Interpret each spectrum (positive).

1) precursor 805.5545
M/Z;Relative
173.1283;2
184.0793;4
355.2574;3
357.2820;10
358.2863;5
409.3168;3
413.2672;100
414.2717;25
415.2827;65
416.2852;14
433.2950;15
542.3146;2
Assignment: Tentatively CC(CCC(=O)O)C1CCC2C3C(O)CC4CC(OC(=O)CCC(C)C5CCC6C7C(O)CC8CC(O)CCC8(C)C7CC(O)C56C)CCC4(C)C3CCC12C or a related isomer (C48H78O8, [M+Na]+). Another ion of the same compound would help confirm this. Confidence 0.51. Eluted at 376 s.
Peak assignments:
  413.2672 = C24H38NaO4+
  415.2827 = C24H40NaO4+

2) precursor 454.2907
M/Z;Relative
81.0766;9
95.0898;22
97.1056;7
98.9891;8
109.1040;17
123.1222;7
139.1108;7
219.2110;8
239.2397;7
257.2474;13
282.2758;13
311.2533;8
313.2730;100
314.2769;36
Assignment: Ion formula probably C21H45NO7P+. Likely class: Glycerophospholipids. Confidence 0.80. Eluted at 385 s.
Peak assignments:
  219.2110 = C16H27+
  257.2474 = C16H33O2+
  313.2730 = C19H37O3+

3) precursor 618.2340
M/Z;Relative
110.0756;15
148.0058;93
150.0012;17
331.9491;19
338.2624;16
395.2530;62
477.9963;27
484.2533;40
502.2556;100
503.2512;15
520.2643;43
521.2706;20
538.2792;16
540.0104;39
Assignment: Tentatively 3-Sulfocholyltaurine, CC(CCC(=O)NCCS(=O)(=O)O)C1CCC2C3C(O)CC4CC(OS(=O)(=O)O)CCC4(C)C3CC(O)C12C or a related isomer (C26H45NO10S2, [M+Na]+). Likely class: Steroids and steroid derivatives. Confidence 0.51. Eluted at 354 s.
Peak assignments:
  148.0058 = C4H6NO3S+
  503.2512 = C25H43O6S2+
Chance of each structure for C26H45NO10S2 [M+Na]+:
  3-Sulfocholyltaurine, CC(CCC(=O)NCCS(=O)(=O)O)C1CCC2C3C(O)CC4CC(OS(=O)(=O)O)CCC4(C)C3CC(O)C12C: 0.24
  CC(CCC(=O)NCCS(=O)(=O)O)C1CCC2C3C(OS(=O)(=O)O)CC4CC(O)CCC4(C)C3CC(O)C12C: 0.09
  CC(CCC(=O)NCCS(=O)(=O)O)C1CCC2C3C(OS(=O)(=O)O)C(O)C4CC(O)CCC4(C)C3CCC12C: 0.04
  other: 0.63

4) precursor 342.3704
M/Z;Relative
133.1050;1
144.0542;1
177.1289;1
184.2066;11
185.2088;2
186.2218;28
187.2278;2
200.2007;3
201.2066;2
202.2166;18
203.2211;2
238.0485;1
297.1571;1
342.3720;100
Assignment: Ion formula probably C22H48NO+. This scan alone may not settle the call. Confidence 0.75. Eluted at 377 s.
Peak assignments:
  184.2066 = C12H26N+
  186.2218 = C12H28N+
  200.2007 = C12H26NO+
  202.2166 = C12H28NO+
  342.3720 = C22H48NO+ precursor

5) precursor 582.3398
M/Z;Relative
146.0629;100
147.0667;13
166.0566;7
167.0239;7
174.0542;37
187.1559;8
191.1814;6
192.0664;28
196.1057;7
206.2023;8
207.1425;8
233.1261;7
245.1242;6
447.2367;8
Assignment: Composition C34H48NO7+; not identified further. This scan alone may not settle the call. Much of the strong signal is not assigned to this ion. Eluted at 355 s.

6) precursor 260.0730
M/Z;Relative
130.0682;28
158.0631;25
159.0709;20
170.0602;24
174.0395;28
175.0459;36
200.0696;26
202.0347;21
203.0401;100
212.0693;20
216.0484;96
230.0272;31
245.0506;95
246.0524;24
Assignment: C14H14NO2S+; most likely C14H13NO2S as [M+H]+. No structure assigned. Confidence 0.85. Eluted at 374 s.
Peak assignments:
  170.0602 = C11H8NO+ (loss of C3H6OS)
  175.0459 = C10H9NS+•
  203.0401 = C11H9NOS+•
  216.0484 = C12H10NOS+ (loss of C2H4O)
  230.0272 = C12H8NO2S+ (loss of C2H6)
  245.0506 = C13H11NO2S+•

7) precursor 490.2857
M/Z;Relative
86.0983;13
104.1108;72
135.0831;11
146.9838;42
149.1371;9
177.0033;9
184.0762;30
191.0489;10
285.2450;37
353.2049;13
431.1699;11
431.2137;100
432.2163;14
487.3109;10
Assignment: Composition C22H46NNaO7P+; not identified further. Eluted at 361 s.

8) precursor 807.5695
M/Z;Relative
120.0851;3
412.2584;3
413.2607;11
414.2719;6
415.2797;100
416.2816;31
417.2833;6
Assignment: Composition C48H80NaO8+; not identified further. This scan alone may not settle the call. Eluted at 349 s.

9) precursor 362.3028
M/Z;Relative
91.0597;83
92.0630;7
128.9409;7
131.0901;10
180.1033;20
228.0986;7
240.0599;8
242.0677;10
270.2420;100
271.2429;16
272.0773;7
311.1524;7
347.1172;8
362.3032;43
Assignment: Ion formula probably C23H40NO2+. Eluted at 338 s.

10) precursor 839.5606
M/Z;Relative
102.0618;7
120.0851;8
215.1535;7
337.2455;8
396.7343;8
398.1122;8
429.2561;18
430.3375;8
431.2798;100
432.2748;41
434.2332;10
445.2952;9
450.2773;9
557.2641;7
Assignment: Ion formula probably C48H80NaO10+. Confidence 0.59. Eluted at 317 s.
Peak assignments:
  431.2798 = C26H39O5+

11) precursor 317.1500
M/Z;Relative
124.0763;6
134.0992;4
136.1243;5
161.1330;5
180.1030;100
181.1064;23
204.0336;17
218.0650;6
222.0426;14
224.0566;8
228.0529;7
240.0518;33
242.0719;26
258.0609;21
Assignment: Low-mass fragments fit 161.1330 C12H17+, 124.0763 C7H10NO+. Eluted at 338 s.

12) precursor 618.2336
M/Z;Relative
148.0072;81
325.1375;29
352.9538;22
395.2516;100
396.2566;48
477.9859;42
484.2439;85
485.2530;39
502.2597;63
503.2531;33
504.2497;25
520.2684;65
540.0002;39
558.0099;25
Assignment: C26H45NNaO10S2+; most likely C26H45NO10S2 as [M+Na]+. No structure assigned. Confidence 0.81. Eluted at 350 s.
Peak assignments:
  148.0072 = C4H6NO3S+
  485.2530 = C23H42NaO7S+

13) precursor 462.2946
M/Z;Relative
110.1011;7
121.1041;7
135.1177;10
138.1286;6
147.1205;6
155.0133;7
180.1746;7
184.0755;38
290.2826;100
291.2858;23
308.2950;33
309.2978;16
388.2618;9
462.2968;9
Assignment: Ion formula probably C23H45NO6P+. This scan alone may not settle the call. Eluted at 388 s.

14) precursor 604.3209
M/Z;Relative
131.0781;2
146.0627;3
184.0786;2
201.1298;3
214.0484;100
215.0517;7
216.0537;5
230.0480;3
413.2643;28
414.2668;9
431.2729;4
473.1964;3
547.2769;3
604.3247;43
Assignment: C34H47NNaO7+; most likely C34H47NO7 as [M+Na]+. No structure assigned. This scan alone may not settle the call. Confidence 0.77. Eluted at 379 s.
Peak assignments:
  214.0484 = C10H9NNaO3+
  604.3247 = C34H47NNaO7+ precursor
Chance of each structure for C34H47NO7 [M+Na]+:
  CC(CCC(=O)O)C1CCC2C3C(O)CC4CC(OC(=O)CC5C(=O)Nc6ccccc65)CCC4(C)C3CC(O)C12C (in silico): 0.12
  other: 0.88

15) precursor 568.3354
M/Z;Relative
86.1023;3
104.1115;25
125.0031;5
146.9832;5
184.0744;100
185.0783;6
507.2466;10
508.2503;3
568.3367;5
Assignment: Tentatively the lipid LPC 22:6 (C30H50NO7P, [M+H]+). This scan alone may not settle the call. Confidence 0.54. Eluted at 384 s.
Peak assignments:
  184.0744 = C5H15NO4P+
  568.3367 = C30H51NO7P+ precursor

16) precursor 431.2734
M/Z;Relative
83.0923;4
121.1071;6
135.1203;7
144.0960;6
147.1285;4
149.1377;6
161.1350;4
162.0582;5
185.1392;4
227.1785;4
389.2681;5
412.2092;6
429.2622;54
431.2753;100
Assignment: Ion formula probably C24H40NaO5+. Possibly formed in the source. Eluted at 322 s.

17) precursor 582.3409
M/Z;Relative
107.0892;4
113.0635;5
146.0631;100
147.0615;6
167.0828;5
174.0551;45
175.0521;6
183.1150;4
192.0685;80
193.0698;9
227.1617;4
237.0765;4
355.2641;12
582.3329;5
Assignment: Ion formula probably C34H48NO7+. This scan alone may not settle the call. Much of the strong signal is not assigned to this ion. Eluted at 354 s.

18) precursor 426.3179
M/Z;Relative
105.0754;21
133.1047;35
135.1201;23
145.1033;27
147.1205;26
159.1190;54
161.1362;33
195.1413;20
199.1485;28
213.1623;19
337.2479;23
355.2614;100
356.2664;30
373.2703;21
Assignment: Composition C24H44NO5+; not identified further. This scan alone may not settle the call. Much of the strong signal is not assigned to this ion. Eluted at 310 s.

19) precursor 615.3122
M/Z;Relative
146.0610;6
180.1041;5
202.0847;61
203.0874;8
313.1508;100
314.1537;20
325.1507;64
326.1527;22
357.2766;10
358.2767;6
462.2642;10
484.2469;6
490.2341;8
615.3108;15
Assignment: Tentatively Urobilinogen, CCC1=C(C)C(Cc2[nH]c(Cc3[nH]c(CC4NC(=O)C(C)=C4CC)c(C)c3CCC(=O)O)c(CCC(=O)O)c2C)NC1=O (C33H44N4O6, [M+Na]+). Confidence 0.53. Eluted at 334 s.
Peak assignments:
  146.0610 = C9H8NO+
  202.0847 = C10H13NNaO2+
  313.1508 = C13H21N4O5+
  325.1507 = C14H21N4O5+
  615.3108 = C33H44N4NaO6+ precursor
Chance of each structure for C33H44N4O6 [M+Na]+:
  Urobilinogen, CCC1=C(C)C(Cc2[nH]c(Cc3[nH]c(CC4NC(=O)C(C)=C4CC)c(C)c3CCC(=O)O)c(CCC(=O)O)c2C)NC1=O: 0.53
  CCC1=C(C)C(Cc2[nH]c(Cc3[nH]c(CC4NC(=O)C(CC)=C4C)c(C)c3CCC(=O)O)c(CCC(=O)O)c2C)NC1=O: 0.16
  other: 0.31

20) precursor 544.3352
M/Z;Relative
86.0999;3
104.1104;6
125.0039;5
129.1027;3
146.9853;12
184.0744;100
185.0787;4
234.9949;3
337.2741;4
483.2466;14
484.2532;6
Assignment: Probably LPC 20:4, C28H50NO7P, as [M+H]+. Confidence 0.71. Eluted at 380 s.
Peak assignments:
  146.9853 = C4H4O4P+
  184.0744 = C5H15NO4P+
  337.2741 = C21H37O3+

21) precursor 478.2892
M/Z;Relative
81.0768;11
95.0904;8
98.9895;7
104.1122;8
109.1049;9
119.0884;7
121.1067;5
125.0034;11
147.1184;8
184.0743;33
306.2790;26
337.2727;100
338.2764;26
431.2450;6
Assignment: Composition C23H45NO7P+; not identified further. Eluted at 379 s.

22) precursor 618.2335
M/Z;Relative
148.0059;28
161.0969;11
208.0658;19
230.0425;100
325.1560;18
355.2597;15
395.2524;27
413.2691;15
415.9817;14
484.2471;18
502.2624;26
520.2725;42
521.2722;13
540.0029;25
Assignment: C26H45NNaO10S2+; most likely C26H45NO10S2 as [M+Na]+. No structure assigned. Confidence 0.74. Eluted at 347 s.
Peak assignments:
  148.0059 = C4H6NO3S+
  161.0969 = C11H13O+
  355.2597 = C22H36NaO2+
  413.2691 = C21H42NaO4S+
  520.2725 = C26H43NNaO6S+ (loss of H2O4S)
  521.2722 = C26H42NaO9+ (loss of H3NOS2)

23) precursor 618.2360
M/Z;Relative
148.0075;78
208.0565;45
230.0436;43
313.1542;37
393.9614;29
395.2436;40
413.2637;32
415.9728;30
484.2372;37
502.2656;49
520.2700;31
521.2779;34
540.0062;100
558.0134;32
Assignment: C26H45NNaO10S2+; most likely C26H45NO10S2 as [M+Na]+. No structure assigned. This scan alone may not settle the call. Confidence 0.81. Eluted at 331 s.
Peak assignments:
  148.0075 = C4H6NO3S+
  208.0565 = C11H12O2S+•
  313.1542 = C16H27NOS2+•
  484.2372 = C24H38NO7S+
  520.2700 = C26H43NNaO6S+ (loss of H2O4S)
  521.2779 = C25H45O9S+ (loss of CNNaOS)
Chance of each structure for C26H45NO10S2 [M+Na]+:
  3-Sulfocholyltaurine, CC(CCC(=O)NCCS(=O)(=O)O)C1CCC2C3C(O)CC4CC(OS(=O)(=O)O)CCC4(C)C3CC(O)C12C: 0.09
  CC(CCC(=O)NCCS(=O)(=O)O)C1C(O)CC2C3C(O)CC4CC(OS(=O)(=O)O)CCC4(C)C3CCC21C (in silico): 0.07
  CC(CCC(=O)NCCS(=O)(=O)O)C1CCC2C3C(OS(=O)(=O)O)CC4CC(O)CCC4(C)C3CC(O)C12C: 0.05
  other: 0.79

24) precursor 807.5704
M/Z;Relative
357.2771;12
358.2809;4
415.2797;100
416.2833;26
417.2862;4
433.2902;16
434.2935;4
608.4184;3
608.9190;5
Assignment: Composition C48H80NaO8+; not identified further. This scan alone may not settle the call. Eluted at 371 s.

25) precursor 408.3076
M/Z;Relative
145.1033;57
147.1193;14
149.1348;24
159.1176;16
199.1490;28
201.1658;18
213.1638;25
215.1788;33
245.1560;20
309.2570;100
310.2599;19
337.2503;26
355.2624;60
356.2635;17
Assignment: Tentatively 12-Ketolithocholic acid, CC(CCC(=O)O)C1CCC2C3CCC4CC(O)CCC4(C)C3CC(=O)C12C (C24H38O4, [M+NH4]+). This scan alone may not settle the call. Confidence 0.54. Eluted at 352 s.
Peak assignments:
  159.1176 = C12H15+
  199.1490 = C15H19+
  213.1638 = C16H21+
  215.1788 = C16H23+
  309.2570 = C23H33+ (loss of CH9NO4)
  355.2624 = C24H35O2+ (loss of 2 H2O + NH3)
Chance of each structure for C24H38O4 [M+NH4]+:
  12-Ketolithocholic acid, CC(CCC(=O)O)C1CCC2C3CCC4CC(O)CCC4(C)C3CC(=O)C12C: 0.54
  7beta-Hydroxy-12-oxo-5beta-cholan-24-oic Acid, CC(CCC(=O)O)C1CCC2C3C(O)CC4CCCCC4(C)C3CC(=O)C12C: 0.06
  7alpha-hydroxy-3-oxo-5beta-cholan-24-oate, CC(CCC(=O)O)C1CCC2C3C(O)CC4CC(=O)CCC4(C)C3CCC12C: 0.05
  other: 0.35

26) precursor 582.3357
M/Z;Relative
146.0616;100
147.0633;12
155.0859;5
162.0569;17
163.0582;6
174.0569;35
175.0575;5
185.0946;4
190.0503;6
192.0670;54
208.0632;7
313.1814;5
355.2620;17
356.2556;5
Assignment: Ion formula probably C34H48NO7+. This scan alone may not settle the call. Much of the strong signal is not assigned to this ion. Eluted at 363 s.

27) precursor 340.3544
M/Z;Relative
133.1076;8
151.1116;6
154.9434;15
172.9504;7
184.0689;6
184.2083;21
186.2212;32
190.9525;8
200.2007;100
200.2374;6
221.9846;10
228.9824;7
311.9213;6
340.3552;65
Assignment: Formula candidates: C22H46NO+ (score 0.34, explains 32%). Eluted at 391 s.

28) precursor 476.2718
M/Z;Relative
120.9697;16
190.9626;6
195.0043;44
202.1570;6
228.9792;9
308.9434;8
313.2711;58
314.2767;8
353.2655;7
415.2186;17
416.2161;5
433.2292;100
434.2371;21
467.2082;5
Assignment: Tentatively the lipid LPE 16:0 (C21H44NO7P, [M+Na]+). Eluted at 390 s.

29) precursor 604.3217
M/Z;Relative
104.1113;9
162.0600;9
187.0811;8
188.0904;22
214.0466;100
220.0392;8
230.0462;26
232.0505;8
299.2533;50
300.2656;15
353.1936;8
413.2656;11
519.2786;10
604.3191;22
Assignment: Ion formula probably C34H47NNaO7+. Another ion of the same compound would help confirm this. Confidence 0.63. Eluted at 364 s.
Peak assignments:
  188.0904 = C6H15NNaO4+
  214.0466 = C9H10O6+•
  230.0462 = C12H8NO4+
  300.2656 = C19H35NNa+
  353.1936 = C17H30NaO6+
  413.2656 = C24H38NaO4+
  604.3191 = C34H47NNaO7+ precursor

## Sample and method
Source: Mus musculus
Acquired on: maXis 4G
Preparation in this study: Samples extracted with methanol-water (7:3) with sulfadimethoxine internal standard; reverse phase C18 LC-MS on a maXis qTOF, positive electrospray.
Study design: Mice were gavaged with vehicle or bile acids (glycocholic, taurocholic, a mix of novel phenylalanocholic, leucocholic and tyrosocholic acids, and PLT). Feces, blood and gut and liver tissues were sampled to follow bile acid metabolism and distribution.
Run details: treatment: PLT bile acid gavage; extract: methanol-water (7:3); material: caecum
Title: Bile acids gavage experiment
Keywords: bile acids, mice
